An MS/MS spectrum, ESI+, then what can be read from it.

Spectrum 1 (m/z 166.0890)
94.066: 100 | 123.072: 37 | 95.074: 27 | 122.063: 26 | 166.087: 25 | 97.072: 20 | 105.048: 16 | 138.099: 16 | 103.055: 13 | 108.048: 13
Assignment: Small ions: 94.066 C6H8N+. Formula: undetermined. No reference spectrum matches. Retention time: 169 s.

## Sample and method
Source: Mus musculus
Instrument: maXis
Preparation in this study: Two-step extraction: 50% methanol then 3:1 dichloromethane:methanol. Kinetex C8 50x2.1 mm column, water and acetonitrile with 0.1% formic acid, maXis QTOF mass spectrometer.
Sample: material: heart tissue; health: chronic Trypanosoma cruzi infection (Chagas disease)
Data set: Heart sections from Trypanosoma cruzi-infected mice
